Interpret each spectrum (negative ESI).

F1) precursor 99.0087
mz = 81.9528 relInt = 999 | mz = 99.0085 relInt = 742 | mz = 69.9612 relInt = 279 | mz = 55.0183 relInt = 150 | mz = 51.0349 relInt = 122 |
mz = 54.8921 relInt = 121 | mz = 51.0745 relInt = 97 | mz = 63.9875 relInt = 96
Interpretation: Likely formula C4H4O3 ([M-H]-, ion C4H3O3-).

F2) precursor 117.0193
mz = 73.0292 relInt = 999 assignment = C3H5O2- | mz = 99.9258 relInt = 779 | mz = 74.0326 relInt = 106 | mz = 117.0192 relInt = 73 assignment = C4H5O4- precursor | mz = 99.0085 relInt = 58 assignment = C4H3O3- |
mz = 100.9258 relInt = 32
Interpretation: Likely Succinic acid, O=C(O)CCC(=O)O (C4H6O4, [M-H]-).
Ranked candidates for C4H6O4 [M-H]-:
- 75% Succinic acid, O=C(O)CCC(=O)O
- 25% none of these

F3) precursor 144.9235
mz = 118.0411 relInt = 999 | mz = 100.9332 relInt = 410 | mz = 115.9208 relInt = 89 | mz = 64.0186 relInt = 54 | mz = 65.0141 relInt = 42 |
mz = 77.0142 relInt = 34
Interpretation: Mass differences fit CO2 to 100.9332. No formula scored well. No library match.

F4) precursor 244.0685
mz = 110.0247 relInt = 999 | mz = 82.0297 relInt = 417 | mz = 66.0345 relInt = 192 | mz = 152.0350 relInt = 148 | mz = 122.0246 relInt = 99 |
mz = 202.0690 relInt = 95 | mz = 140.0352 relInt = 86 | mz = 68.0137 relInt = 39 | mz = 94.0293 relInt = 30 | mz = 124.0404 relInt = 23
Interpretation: Formula candidates: C7H18NO4S2- (score 0.11, explains 71%). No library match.

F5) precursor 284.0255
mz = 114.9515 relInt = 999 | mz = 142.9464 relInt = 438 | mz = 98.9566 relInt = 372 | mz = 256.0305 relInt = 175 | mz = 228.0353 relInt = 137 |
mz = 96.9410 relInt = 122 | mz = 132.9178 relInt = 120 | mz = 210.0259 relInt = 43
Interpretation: Likely inorganic or metal-containing ion.

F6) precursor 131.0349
mz = 87.0451 relInt = 999 assignment = C4H7O2- | mz = 69.0341 relInt = 191 assignment = C4H5O- | mz = 113.0248 relInt = 28
Interpretation: Tentatively Glutaric acid, O=C(O)CCCC(=O)O (C5H8O4, [M-H]-).
Ranked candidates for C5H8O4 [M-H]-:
- 65% Glutaric acid, O=C(O)CCCC(=O)O
- 4% Methylsuccinic acid, CC(CC(=O)O)C(=O)O
- 3% 2-hydroxy-2-methyl-3-oxobutanoic acid, CC(=O)C(C)(O)C(=O)O
- 28% none of these

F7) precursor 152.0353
mz = 112.9563 relInt = 999 | mz = 68.0140 relInt = 554 assignment = C3H2NO- | mz = 124.0402 relInt = 427 assignment = C6H6NO2- | mz = 96.0455 relInt = 421 assignment = C5H6NO- | mz = 82.0295 relInt = 342 assignment = C4H4NO- |
mz = 78.9587 relInt = 309 | mz = 69.0778 relInt = 290 | mz = 109.0166 relInt = 277 assignment = C5H3NO2-• | mz = 79.0187 relInt = 204 assignment = C5H3O- | mz = 66.0345 relInt = 195 assignment = C4H4N- |
mz = 96.9609 relInt = 175 | mz = 140.9508 relInt = 165 | mz = 50.0029 relInt = 140 assignment = C3N- | mz = 94.0296 relInt = 133 assignment = C5H4NO- | mz = 110.0244 relInt = 68 assignment = C5H4NO2- |
mz = 97.0294 relInt = 50 assignment = C5H5O2- | mz = 152.0350 relInt = 29 assignment = C7H6NO3- precursor | mz = 67.0186 relInt = 27
Interpretation: Likely formula C7H7NO3 ([M-H]-, ion C7H6NO3-).

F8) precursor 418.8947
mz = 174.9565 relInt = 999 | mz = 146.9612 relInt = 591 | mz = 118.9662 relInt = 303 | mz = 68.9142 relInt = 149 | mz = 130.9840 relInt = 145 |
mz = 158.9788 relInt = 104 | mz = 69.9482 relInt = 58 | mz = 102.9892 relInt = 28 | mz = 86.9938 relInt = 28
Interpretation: Likely inorganic or metal-containing ion.

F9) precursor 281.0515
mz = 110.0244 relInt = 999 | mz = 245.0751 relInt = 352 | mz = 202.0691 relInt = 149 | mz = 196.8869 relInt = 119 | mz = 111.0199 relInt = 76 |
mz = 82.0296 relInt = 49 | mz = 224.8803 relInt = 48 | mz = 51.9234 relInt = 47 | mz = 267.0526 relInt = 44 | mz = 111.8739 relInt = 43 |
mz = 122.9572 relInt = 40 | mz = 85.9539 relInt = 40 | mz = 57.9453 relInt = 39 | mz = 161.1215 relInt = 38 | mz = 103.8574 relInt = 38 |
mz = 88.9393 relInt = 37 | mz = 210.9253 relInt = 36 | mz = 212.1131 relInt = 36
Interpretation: Mass differences fit HCl to 245.0751. No formula scored well. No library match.

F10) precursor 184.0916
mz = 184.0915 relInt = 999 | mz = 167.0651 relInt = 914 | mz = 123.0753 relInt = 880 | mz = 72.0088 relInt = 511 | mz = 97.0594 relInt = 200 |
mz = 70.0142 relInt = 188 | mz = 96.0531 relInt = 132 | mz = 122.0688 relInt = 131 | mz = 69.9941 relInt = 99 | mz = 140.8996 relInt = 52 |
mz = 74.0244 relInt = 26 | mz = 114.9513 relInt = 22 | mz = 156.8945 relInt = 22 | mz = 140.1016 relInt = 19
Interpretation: Mass differences fit NH3 to 167.0651. No formula scored well. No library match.

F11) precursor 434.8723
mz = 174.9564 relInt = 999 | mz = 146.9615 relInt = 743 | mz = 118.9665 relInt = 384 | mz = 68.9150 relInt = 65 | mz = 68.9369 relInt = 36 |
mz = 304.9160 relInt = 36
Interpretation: Likely inorganic or metal-containing ion.

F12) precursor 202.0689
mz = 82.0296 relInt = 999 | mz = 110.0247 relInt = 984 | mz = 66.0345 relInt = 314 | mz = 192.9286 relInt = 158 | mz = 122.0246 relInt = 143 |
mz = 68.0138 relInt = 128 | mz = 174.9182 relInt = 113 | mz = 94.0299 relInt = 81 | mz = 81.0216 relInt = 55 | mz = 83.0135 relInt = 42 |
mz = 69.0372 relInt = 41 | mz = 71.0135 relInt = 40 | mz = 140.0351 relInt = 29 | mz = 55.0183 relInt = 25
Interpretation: No formula scored well. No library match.

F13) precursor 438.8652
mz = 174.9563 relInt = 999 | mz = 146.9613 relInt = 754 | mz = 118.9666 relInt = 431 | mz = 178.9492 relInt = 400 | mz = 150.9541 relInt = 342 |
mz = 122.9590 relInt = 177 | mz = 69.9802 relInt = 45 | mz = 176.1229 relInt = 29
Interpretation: Likely inorganic or metal-containing ion.

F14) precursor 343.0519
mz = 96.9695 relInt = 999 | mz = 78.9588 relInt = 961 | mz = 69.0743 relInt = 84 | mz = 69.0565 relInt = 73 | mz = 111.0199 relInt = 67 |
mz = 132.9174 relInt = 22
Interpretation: Likely inorganic or metal-containing ion.

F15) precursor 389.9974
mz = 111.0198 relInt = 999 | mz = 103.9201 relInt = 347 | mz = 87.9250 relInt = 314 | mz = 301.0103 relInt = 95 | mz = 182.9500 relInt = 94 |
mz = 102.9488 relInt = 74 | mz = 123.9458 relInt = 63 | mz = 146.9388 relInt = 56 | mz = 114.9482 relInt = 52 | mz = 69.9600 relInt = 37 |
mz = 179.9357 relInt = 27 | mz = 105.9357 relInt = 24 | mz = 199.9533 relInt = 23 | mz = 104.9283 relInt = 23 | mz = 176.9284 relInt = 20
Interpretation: Likely inorganic or metal-containing ion.

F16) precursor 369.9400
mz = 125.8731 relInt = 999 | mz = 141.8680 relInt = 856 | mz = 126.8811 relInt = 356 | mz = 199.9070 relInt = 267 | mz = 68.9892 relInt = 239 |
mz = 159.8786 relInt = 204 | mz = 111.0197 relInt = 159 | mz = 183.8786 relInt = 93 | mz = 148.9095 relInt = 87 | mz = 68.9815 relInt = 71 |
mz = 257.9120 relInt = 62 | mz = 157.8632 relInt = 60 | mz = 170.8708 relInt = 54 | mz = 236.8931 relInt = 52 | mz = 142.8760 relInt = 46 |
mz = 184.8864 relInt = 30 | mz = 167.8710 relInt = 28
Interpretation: Likely inorganic or metal-containing ion.

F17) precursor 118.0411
mz = 64.0188 relInt = 999 assignment = C4H2N- | mz = 118.0407 relInt = 166 assignment = C6H4N3- precursor | mz = 65.0140 relInt = 105 assignment = C3HN2- | mz = 50.0030 relInt = 74 assignment = C3N- | mz = 70.0059 relInt = 65 |
mz = 77.0138 relInt = 56 assignment = C4HN2- | mz = 91.0295 relInt = 47 assignment = C5H3N2- | mz = 69.8884 relInt = 22 | mz = 66.0094 relInt = 21
Interpretation: Likely formula C6H5N3 ([M-H]-, ion C6H4N3-).

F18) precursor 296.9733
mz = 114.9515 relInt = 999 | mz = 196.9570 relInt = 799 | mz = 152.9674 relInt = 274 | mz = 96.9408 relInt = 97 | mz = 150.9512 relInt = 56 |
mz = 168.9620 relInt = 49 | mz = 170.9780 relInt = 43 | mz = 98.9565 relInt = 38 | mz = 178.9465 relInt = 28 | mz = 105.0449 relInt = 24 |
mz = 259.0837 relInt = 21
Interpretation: Likely inorganic or metal-containing ion.

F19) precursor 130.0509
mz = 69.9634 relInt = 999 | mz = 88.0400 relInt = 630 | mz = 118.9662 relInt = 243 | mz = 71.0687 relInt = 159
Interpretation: Ion formula C5H8NO3-; adduct and structure open. Some main peaks are unassigned, so the spectrum may be mixed.

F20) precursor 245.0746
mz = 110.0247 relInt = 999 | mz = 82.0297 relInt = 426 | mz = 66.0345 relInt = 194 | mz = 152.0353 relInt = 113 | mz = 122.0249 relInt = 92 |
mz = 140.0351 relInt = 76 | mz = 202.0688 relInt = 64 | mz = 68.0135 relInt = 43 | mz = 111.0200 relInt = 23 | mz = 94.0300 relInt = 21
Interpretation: Formula candidates: C10H11F2N2O3- (score 0.47, explains 95%). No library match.

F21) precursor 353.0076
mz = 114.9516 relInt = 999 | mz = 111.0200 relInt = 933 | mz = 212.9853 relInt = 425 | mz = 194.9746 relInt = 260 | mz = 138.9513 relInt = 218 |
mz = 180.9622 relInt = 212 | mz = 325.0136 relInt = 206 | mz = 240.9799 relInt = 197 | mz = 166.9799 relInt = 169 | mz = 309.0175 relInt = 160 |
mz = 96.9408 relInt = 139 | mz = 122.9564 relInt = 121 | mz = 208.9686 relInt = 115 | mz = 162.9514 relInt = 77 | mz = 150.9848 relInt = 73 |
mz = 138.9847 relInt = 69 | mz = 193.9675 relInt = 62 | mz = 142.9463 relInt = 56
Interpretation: Likely inorganic or metal-containing ion.

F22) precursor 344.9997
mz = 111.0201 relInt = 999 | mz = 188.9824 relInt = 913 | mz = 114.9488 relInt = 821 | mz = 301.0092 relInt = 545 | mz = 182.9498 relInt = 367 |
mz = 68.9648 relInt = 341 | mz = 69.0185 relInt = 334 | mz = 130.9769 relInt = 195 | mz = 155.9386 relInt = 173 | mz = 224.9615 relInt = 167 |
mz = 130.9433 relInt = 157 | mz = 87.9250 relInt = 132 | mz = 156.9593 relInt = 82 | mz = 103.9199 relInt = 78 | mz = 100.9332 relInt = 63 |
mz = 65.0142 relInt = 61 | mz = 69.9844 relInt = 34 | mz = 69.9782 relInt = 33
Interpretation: Likely inorganic or metal-containing ion.

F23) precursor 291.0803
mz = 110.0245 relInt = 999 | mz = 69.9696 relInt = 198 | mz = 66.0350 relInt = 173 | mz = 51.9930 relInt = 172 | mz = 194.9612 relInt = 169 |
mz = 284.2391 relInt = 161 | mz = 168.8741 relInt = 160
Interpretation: No formula scored well. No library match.

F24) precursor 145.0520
mz = 118.0409 relInt = 999 assignment = C6H4N3- | mz = 102.9490 relInt = 256 | mz = 58.9586 relInt = 220 | mz = 65.0140 relInt = 178 assignment = C3HN2- | mz = 100.9335 relInt = 170 |
mz = 69.9415 relInt = 167 | mz = 87.9248 relInt = 153 | mz = 64.0186 relInt = 146 assignment = C4H2N- | mz = 145.0517 relInt = 115 assignment = C7H5N4- precursor | mz = 77.0140 relInt = 93 assignment = C4HN2- |
mz = 69.9554 relInt = 90
Interpretation: Likely formula C7H6N4 ([M-H]-, ion C7H5N4-).

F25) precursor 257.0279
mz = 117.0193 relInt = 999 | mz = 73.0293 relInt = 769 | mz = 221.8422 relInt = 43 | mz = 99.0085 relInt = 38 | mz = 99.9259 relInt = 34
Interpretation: No formula scored well. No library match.
